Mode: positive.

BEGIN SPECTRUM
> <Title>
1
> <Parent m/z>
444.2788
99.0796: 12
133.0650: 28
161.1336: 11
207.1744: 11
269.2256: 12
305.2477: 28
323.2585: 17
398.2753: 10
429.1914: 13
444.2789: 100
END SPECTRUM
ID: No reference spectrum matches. Tentative formulas, best first: C23H42NO5S+ 0.70. The first would be C23H41NO5S as [M+H]+. Under C23H42NO5S+: assigned ions: 398.2753 C22H40NO3S+, 323.2585 C20H35O3+, 269.2256 C20H29+, 207.1744 C14H23O+, 161.1336 C12H17+, 133.0650 C9H9O+, 99.0796 C6H11O+. Mass differences fit CH2O2 to 398.2753. Eluted at 273 s.

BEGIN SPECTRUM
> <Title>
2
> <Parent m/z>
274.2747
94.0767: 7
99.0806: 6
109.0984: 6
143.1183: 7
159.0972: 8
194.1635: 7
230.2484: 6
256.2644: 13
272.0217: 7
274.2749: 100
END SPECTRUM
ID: Ion formula probably C16H36NO2+. A better scan would help confirm this. Eluted at 280 s.

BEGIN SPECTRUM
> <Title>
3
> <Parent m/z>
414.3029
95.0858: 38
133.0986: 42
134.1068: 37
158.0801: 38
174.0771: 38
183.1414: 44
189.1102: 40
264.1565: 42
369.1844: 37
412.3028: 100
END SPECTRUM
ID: Ion formula probably C26H40NO3+. Possibly formed in the source. Much of the strong signal is not assigned to this ion. Eluted at 286 s.

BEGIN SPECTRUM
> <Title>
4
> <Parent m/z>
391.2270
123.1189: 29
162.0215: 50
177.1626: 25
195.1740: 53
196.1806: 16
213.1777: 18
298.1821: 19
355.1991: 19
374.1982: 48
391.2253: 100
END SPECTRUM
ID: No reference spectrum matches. No confident formula. Mass differences fit NH3 to 374.1982. Eluted at 261 s.

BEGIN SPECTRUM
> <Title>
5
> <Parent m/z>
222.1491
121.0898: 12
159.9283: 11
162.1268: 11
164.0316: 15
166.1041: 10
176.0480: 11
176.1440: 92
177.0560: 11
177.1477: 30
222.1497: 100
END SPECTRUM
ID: Ion formula probably C13H20NO2+. Eluted at 288 s.

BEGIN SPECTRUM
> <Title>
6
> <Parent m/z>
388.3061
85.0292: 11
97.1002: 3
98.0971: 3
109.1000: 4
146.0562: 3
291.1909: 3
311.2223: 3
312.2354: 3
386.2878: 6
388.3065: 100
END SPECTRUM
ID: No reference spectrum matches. Tentative formulas, best first: C21H42NO5+ 0.34. Fragments with one fitting formula: 98.0971 C6H12N+, 97.1002 C7H13+, 85.0292 C4H5O2+. Eluted at 288 s.

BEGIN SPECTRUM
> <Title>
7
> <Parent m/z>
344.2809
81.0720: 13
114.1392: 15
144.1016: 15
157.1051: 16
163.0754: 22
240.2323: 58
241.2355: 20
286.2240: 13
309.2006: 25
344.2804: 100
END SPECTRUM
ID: Ion formula probably C19H38NO4+. A better scan would help confirm this. Eluted at 294 s.

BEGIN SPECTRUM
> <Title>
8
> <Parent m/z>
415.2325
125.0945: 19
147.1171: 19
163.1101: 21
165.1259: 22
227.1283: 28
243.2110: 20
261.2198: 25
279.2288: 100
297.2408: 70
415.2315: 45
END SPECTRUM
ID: Ion formula probably C21H35O8+. A better scan would help confirm this. Eluted at 261 s.
Peaks:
  415.2315: C21H35O8+ precursor
  297.2408: C18H33O3+
  279.2288: C18H31O2+
  261.2198: C18H29O+
  243.2110: C18H27+
  227.1283: C12H19O4+
  165.1259: C11H17O+
  163.1101: C11H15O+
  147.1171: C11H15+
  125.0945: C8H13O+

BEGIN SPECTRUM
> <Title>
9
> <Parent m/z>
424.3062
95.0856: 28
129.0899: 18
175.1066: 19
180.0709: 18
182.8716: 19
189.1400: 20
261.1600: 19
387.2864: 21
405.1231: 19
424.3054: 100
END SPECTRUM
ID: Ion formula probably C24H42NO5+. Eluted at 285 s.

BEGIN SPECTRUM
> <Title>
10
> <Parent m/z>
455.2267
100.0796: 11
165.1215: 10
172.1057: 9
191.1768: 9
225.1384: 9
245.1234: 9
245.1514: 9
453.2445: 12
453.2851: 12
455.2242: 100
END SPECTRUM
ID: Ion formula probably C21H36NaO9+. Another ion of the same compound would help confirm this. Eluted at 262 s.

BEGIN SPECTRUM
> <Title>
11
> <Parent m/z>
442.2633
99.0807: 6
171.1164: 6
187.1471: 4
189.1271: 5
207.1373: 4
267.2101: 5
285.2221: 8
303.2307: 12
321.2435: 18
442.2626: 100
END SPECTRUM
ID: C23H40NO5S+; most likely C23H39NO5S as [M+H]+. No structure assigned. Eluted at 269 s.
Peaks:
  442.2626: C23H40NO5S+ precursor
  303.2307: C20H31O2+
  267.2101: C20H27+
  207.1373: C13H19O2+
  189.1271: C13H17O+
  187.1471: C14H19+
  171.1164: C13H15+
  99.0807: C6H11O+

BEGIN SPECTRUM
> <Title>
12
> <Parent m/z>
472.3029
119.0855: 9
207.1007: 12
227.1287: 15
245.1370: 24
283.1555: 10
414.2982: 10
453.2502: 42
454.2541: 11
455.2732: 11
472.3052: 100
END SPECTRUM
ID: Ion formula probably C26H43NNaO5+. A better scan would help confirm this. Eluted at 286 s.
Peaks:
  472.3052: C26H43NNaO5+ precursor
  455.2732: C26H40NaO5+ loss of NH3
  283.1555: C15H23O5+
  227.1287: C12H19O4+
  119.0855: C9H11+
Possible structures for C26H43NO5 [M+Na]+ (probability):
  17% glycodeoxycholic acid, CC(CCC(=O)NCC(=O)O)C1CCC2C3CCC4CC(O)CCC4(C)C3CC(O)C12C
  7% Glycohyodeoxycholic acid, CC(CCC(=O)NCC(=O)O)C1CCC2C3CC(O)C4CC(O)CCC4(C)C3CCC12C
  76% none of these

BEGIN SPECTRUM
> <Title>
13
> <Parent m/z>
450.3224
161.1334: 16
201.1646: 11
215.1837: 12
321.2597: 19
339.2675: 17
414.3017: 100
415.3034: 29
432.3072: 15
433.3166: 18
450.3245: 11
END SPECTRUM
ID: C26H44NO5+; most likely C26H43NO5 as [M+H]+. No structure assigned. Class: Steroids and steroid derivatives. Eluted at 293 s.
Peaks:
  450.3245: C26H44NO5+ precursor
  432.3072: C26H42NO4+ loss of H2O
  414.3017: C26H40NO3+ loss of 2 H2O
  339.2675: C24H35O+
  321.2597: C24H33+
  201.1646: C15H21+
  161.1334: C12H17+
Possible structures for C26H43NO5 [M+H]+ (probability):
  30% glycodeoxycholic acid, CC(CCC(=O)NCC(=O)O)C1CCC2C3CCC4CC(O)CCC4(C)C3CC(O)C12C
  8% Glycohyodeoxycholic acid, CC(CCC(=O)NCC(=O)O)C1CCC2C3CC(O)C4CC(O)CCC4(C)C3CCC12C
  3% CC(CCC(=O)NCC(=O)O)C1CCC2C3C(O)CC4C(O)CCCC4(C)C3CCC12C
  59% none of these

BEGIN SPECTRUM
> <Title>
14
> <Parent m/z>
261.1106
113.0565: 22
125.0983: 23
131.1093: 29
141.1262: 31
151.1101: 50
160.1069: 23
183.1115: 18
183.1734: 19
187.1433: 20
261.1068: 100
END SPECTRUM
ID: Ion formula probably C13H18NaO4+. Another ion of the same compound would help confirm this. Eluted at 289 s.

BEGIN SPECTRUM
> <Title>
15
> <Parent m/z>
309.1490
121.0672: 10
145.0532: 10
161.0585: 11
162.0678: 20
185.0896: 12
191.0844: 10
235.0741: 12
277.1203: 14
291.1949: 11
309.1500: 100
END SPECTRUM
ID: Ion formula probably C20H21O3+. Eluted at 287 s.

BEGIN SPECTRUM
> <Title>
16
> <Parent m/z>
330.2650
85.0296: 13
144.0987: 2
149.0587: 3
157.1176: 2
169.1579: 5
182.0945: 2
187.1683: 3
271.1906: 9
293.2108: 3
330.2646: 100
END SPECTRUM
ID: Ion formula probably C18H36NO4+. Class: Fatty Acyls. Eluted at 273 s.
Peaks:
  330.2646: C18H36NO4+ precursor
  271.1906: C15H27O4+ loss of C3H9N
  187.1683: C11H23O2+
  169.1579: C11H21O+
  149.0587: C9H9O2+
  85.0296: C4H5O2+

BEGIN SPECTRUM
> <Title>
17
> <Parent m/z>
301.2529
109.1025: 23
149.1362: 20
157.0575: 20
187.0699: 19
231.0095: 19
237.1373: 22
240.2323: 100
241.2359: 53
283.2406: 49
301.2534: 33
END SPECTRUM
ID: Ion formula probably C21H33O+. Much of the strong signal is not assigned to this ion. Eluted at 282 s.

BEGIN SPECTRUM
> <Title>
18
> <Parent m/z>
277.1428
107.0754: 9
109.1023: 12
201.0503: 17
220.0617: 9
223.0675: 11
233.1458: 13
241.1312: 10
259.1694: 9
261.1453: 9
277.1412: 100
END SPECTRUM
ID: Ion formula probably C14H22NaO4+. Another ion of the same compound would help confirm this. Eluted at 269 s.

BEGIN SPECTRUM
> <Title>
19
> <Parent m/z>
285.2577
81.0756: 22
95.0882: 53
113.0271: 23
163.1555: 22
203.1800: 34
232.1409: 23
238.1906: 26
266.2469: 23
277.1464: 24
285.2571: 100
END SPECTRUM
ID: Ion formula probably C21H33+. A better scan would help confirm this. Much of the strong signal is not assigned to this ion. Eluted at 274 s.

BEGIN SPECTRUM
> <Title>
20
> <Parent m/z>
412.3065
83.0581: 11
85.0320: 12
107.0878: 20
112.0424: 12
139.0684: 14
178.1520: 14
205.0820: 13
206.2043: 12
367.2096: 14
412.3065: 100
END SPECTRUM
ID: Ion formula probably C23H42NO5+. Eluted at 267 s.

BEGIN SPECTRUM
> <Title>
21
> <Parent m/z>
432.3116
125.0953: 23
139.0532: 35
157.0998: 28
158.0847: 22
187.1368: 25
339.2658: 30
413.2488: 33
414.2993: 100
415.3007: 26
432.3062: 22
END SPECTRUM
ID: Ion formula probably C26H42NO4+. Eluted at 285 s.
Peaks:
  432.3062: C26H42NO4+ precursor
  414.2993: C26H40NO3+ loss of H2O
  339.2658: C24H35O+ loss of C2H7NO3
  157.0998: C12H13+
  139.0532: C11H7+
  125.0953: C8H13O+

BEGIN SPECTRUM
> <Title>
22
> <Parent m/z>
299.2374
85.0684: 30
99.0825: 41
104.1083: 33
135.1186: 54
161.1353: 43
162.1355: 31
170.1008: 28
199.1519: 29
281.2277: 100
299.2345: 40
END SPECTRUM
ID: Composition C21H31O+; not identified further. Much of the strong signal is not assigned to this ion. Eluted at 276 s.

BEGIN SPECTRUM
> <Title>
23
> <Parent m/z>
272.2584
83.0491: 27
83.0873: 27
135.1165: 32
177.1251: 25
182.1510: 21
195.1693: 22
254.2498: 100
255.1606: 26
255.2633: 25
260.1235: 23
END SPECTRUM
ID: Composition C16H34NO2+; not identified further. Much of the strong signal is not assigned to this ion. Eluted at 295 s.

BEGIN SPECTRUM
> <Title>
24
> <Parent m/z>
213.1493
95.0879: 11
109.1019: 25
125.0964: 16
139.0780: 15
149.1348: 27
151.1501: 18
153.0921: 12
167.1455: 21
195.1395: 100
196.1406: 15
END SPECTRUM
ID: C12H21O3+; most likely C12H20O3 as [M+H]+. No structure assigned. A better scan would help confirm this. Eluted at 293 s.
Peaks:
  195.1395: C12H19O2+ loss of H2O
  153.0921: C9H13O2+ loss of C3H8O
  151.1501: C11H19+ loss of CH2O3
  125.0964: C8H13O+ loss of C4H8O2
  109.1019: C8H13+

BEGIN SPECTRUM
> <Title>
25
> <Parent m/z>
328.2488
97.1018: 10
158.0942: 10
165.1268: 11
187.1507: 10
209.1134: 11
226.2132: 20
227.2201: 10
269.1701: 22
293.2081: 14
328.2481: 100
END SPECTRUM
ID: Composition C18H34NO4+; not identified further. A better scan would help confirm this. Eluted at 261 s.

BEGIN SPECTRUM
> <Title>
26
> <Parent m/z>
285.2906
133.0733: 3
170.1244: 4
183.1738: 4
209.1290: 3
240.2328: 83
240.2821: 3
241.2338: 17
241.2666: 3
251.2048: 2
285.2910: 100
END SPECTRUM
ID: Ion formula probably C17H37N2O+. Eluted at 280 s.
Peaks:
  285.2910: C17H37N2O+ precursor
  240.2328: C15H30NO+ loss of C2H7N
  183.1738: C12H23O+
Possible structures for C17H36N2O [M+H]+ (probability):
  11% N-[3-(Dimethylamino)propyl]dodecanamide, CCCCCCCCCCCC(=O)NCCCN(C)C
  8% N-[2-(dimethylamino)ethyl]tridecanamide, CCCCCCCCCCCCC(=O)NCCN(C)C
  81% none of these

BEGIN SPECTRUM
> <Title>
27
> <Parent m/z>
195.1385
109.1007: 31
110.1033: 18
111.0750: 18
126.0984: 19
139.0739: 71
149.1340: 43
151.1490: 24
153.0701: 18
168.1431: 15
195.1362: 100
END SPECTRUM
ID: Ion formula probably C12H19O2+. Eluted at 293 s.
Peaks:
  195.1362: C12H19O2+ precursor
  151.1490: C11H19+ loss of CO2
  149.1340: C11H17+ loss of CH2O2
  139.0739: C8H11O2+ loss of C4H8
  109.1007: C8H13+ loss of C4H6O2
Possible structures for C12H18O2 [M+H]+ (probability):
  5% CC(C)=CC1=C(C(=O)O)CCCC1C
  4% 4,4,7,7-tetramethyl-5,6-dihydro-3H-1-benzofuran-2-one, CC1(C)CCC(C)(C)C2=C1CC(=O)O2
  4% 4,7,7-trimethyl-5,6,8,8a-tetrahydro-3H-chromen-2-one, CC1=C2CCC(C)(C)CC2OC(=O)C1
  87% none of these

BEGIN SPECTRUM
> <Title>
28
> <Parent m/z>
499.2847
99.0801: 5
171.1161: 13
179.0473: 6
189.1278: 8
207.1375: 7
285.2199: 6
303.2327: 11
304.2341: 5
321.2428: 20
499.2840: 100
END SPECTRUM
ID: C25H43N2O6S+; most likely C25H42N2O6S as [M+H]+. No structure assigned. Class: Carboxylic acids and derivatives. Eluted at 263 s.
Peaks:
  499.2840: C25H43N2O6S+ precursor
  207.1375: C13H19O2+
  189.1278: C13H17O+
  171.1161: C13H15+
  99.0801: C6H11O+
Possible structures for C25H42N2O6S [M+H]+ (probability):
  13% Leukotriene D-3, CCCCCCCCC=CC=CC=CC(SCC(N)C(=O)NCC(=O)O)C(O)CCCC(=O)O
  7% CCCCCC(O)C(C=CCCC=CCC=CCCCC(=O)O)SCC(N)C(=O)NCC(=O)O (in silico)
  80% none of these

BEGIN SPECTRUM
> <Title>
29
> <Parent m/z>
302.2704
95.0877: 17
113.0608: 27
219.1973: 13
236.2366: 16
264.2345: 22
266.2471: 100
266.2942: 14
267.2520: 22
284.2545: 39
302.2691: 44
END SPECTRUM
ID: Ion formula probably C17H36NO3+. A better scan would help confirm this. Eluted at 274 s.
Peaks:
  302.2691: C17H36NO3+ precursor
  266.2471: C17H32NO+ loss of 2 H2O
  236.2366: C16H30N+ loss of CH6O3
  219.1973: C12H27O3+ loss of C5H9N
  113.0608: C6H9O2+

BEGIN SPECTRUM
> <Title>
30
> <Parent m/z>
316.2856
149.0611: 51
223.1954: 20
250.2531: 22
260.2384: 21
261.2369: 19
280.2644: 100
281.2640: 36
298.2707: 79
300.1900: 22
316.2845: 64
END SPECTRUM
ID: Ion formula probably C18H38NO3+. Eluted at 291 s.

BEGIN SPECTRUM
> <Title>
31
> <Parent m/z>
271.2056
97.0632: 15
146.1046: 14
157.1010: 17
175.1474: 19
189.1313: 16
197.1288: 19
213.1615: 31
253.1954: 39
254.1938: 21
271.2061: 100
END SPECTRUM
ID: Composition C19H27O+; not identified further. Eluted at 287 s.

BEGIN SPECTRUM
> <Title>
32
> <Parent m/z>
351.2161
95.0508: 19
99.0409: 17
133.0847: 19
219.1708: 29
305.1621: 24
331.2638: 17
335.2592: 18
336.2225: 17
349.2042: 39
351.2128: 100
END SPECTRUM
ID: Ion formula probably C20H31O5+. Much of the strong signal is not assigned to this ion. Eluted at 265 s.

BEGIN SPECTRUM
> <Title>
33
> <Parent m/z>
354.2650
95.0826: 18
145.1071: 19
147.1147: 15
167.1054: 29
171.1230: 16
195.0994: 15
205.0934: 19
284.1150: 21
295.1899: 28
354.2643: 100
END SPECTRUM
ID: Ion formula probably C20H36NO4+. Eluted at 283 s.

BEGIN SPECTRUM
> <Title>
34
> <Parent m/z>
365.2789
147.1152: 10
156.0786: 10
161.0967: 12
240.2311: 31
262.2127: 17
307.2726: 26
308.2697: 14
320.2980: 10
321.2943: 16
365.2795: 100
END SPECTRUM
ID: [M+Na]+ of C19H38N2O3; a weak lead is Lauramidopropyl betaine, CCCCCCCCCCCC(=O)NCCC[N+](C)(C)CC(=O)[O-] or something close to it. A better scan would help confirm this. Eluted at 279 s.
Peaks:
  365.2795: C19H38N2NaO3+ precursor
  262.2127: C15H29NNaO+
  240.2311: C15H30NO+
  161.0967: C11H13O+
Possible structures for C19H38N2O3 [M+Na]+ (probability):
  68% Lauramidopropyl betaine, CCCCCCCCCCCC(=O)NCCC[N+](C)(C)CC(=O)[O-]
  32% none of these

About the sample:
Species: Homo sapiens
MS platform: maXis
Method: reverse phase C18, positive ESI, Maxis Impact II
Clinical group: healthy
Time: Week 11
Material: skin swab, armpit
Dataset: Lululemon clothes study
